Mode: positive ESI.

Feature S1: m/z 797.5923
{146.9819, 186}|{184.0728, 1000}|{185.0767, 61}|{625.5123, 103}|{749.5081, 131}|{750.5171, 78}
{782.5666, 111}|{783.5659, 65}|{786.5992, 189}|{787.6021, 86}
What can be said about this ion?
Ion formula probably C45H83NO8P+. Eluted at 8.7 min.

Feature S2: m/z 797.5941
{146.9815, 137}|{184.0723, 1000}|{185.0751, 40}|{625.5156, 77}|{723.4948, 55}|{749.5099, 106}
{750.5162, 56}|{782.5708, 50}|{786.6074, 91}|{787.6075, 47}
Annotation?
Ion formula probably C45H83NO8P+. Eluted at 9.2 min.

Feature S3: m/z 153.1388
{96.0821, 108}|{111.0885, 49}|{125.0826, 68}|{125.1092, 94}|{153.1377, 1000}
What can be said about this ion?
Ion formula C9H17N2+; adduct and structure open. Eluted at 9.3 min.

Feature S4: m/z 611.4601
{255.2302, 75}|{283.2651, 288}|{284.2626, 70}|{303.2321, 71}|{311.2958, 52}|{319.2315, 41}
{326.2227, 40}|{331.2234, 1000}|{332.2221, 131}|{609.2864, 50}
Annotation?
Ion formula probably C37H64NaO5+. Eluted at 9.4 min.
Fragment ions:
- 311.2958 C20H39O2+
- 283.2651 C18H35O2+
- 255.2302 C16H31O2+

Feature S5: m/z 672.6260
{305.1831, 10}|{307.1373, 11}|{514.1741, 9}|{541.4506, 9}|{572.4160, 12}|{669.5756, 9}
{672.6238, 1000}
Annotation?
Ion formula C42H83NNaO3+; adduct and structure open. Another ion of the same compound would help confirm this. Eluted at 9.5 min.

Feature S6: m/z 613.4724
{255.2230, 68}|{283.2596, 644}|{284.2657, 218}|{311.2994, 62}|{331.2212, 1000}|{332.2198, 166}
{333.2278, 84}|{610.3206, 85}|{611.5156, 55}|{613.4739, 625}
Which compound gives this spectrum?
Ion formula probably C37H66NaO5+. This scan alone may not settle the call. Confidence 0.60. Eluted at 9.7 min.
Fragment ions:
- 613.4739 C37H66NaO5+ precursor
- 331.2212 C19H32NaO3+
- 283.2596 C18H35O2+

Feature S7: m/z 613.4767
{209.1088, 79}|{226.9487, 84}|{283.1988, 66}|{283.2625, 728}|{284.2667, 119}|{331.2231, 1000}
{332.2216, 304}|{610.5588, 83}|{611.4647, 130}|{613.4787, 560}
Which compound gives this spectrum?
Ion formula probably C37H66NaO5+. This scan alone may not settle the call. Confidence 0.69. Eluted at 9.7 min.
Fragment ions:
- 613.4787 C37H66NaO5+ precursor
- 283.2625 C18H35O2+

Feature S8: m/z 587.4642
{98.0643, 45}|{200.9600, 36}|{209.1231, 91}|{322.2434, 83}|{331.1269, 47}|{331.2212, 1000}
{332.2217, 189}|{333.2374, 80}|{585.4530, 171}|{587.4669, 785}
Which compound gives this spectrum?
C35H64NaO5+; most likely C35H64O5 as [M+Na]+. No structure assigned. Confidence 0.86. Eluted at 9.7 min.
Fragment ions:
- 587.4669 C35H64NaO5+ precursor
- 333.2374 C19H34NaO3+
- 331.2212 C19H32NaO3+

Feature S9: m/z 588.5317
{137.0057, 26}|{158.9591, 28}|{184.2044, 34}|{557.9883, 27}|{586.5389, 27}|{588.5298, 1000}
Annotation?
Ion formula C36H71NNaO3+; adduct and structure open. Another ion of the same compound would help confirm this. Eluted at 10.0 min.

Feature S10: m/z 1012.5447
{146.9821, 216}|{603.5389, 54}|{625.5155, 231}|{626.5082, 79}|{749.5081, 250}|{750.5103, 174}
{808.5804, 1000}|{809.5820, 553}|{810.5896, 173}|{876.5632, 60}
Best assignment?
C53H84NNaO14P+; most likely C53H84NO14P as [M+Na]+. No structure assigned. This scan alone may not settle the call. Confidence 0.80. Eluted at 10.2 min.
Fragment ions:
- 603.5389 C39H71O4+
Chance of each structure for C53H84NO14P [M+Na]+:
- 0.34 Ridaforolimus, COC1CC2CCC(C)C(O)(O2)C(=O)C(=O)N2CCCCC2C(=O)OC(C(C)CC2CCC(OP(C)(C)=O)C(OC)C2)CC(=O)C(C)C=C(C)C(O)C(OC)C(=O)C(C)CC(C)C=CC=CC=C1C
- 0.05 COC1CC2CCC(C)C(O)(O2)C(=O)C(=O)N2CCCCC2C(=O)OC(C(C)CC2CCC(OP(C)(C)=O)C(OC)C2)CC(=O)C(C)=CC(C)C(O)C(OC)C(=O)C(C)CC(C)C=CC=CC=C1C
- 0.04 COC1CC2CCC(C)C(O)(O2)C(=O)C(=O)N2CCCCC2C(=O)OC(CCCC2CCC(OP(C)(C)=O)C(OC)C2)CC(=O)C(C)C=C(C)C(O)C(OC)C(=O)C(C)CC(C)C=CC=CC=C1C
- 0.04 COC1CC2CCC(C)C(O)(O2)C(=O)C(=O)N2CCCCC2C(=O)OC(C(C)CCOC2CCC(OP(C)(C)=O)CC2)CC(=O)C(C)C=C(C)C(O)C(OC)C(=O)C(C)CC(C)C=CC=CC=C1C
- 0.53 none of these

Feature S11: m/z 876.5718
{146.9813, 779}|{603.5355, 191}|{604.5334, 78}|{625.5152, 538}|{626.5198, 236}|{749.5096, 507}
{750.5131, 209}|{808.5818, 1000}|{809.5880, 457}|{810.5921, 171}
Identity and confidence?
Ion formula probably C47H84NNaO10P+. Another ion of the same compound would help confirm this. Confidence 0.54. Eluted at 10.6 min.
Fragment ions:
- 146.9813 C2H5NaO4P+

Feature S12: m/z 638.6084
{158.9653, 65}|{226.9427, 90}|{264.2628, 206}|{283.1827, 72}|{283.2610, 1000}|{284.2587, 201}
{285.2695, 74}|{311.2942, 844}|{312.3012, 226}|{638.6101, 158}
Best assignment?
Ion formula probably C40H80NO4+. Confidence 0.85. Eluted at 10.6 min.
Fragment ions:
- 638.6101 C40H80NO4+ precursor
- 311.2942 C20H39O2+
- 284.2587 C17H34NO2+
- 283.2610 C18H35O2+

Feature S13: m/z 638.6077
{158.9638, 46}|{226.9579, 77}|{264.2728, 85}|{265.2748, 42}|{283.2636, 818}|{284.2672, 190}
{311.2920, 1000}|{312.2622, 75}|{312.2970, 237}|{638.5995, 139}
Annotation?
Ion formula probably C40H80NO4+. Confidence 0.85. Eluted at 10.7 min.
Fragment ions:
- 638.5995 C40H80NO4+ precursor
- 311.2920 C20H39O2+
- 283.2636 C18H35O2+

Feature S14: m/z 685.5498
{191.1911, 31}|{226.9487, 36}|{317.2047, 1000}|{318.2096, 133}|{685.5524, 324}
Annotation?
C45H74NaO3+; most likely C45H74O3 as [M+Na]+. No structure assigned. Likely class: Steroids and steroid derivatives. Confidence 0.81. Eluted at 10.8 min.
Fragment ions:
- 685.5524 C45H74NaO3+ precursor
- 317.2047 C18H30NaO3+

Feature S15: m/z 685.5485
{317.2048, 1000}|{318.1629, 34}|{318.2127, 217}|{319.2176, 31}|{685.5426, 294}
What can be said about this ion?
C45H74NaO3+; most likely C45H74O3 as [M+Na]+. No structure assigned. Likely class: Steroids and steroid derivatives. Confidence 0.82. Eluted at 10.9 min.
Fragment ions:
- 317.2048 C18H30NaO3+

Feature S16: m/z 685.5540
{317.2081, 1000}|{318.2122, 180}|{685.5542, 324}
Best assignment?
C45H74NaO3+; most likely C45H74O3 as [M+Na]+. No structure assigned. Likely class: Steroids and steroid derivatives. Confidence 0.82. Eluted at 11.0 min.

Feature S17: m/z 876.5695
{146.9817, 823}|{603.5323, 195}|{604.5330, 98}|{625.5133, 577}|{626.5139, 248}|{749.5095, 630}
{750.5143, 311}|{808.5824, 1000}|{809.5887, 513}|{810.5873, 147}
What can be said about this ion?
Ion formula probably C47H84NNaO10P+. Another ion of the same compound would help confirm this. Confidence 0.62. Eluted at 11.1 min.
Fragment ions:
- 146.9817 C2H5NaO4P+

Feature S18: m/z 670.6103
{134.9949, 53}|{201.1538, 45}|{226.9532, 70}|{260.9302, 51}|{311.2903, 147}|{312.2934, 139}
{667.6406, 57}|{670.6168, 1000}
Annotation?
Ion formula probably C44H80NO3+. This scan alone may not settle the call. Eluted at 11.5 min.

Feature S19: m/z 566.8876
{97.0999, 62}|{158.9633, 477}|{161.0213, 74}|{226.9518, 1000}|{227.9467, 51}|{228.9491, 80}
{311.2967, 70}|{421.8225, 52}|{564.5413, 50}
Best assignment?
Reads as inorganic or metal-containing ion. Confidence 0.80. Eluted at 11.8 min.

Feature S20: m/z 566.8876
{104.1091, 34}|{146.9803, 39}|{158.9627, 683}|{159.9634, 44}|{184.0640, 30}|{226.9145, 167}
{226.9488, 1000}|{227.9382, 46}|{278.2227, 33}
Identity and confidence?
Likely salt cluster ion: C8H8O16Na9+. Confidence 0.57. Eluted at 12.3 min.

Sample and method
Source given for the study: animalia
MS platform: maXis
Preparation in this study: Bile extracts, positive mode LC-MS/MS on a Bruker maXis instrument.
Material: bile
Method: positive mode LC-MS/MS, maXis
Project: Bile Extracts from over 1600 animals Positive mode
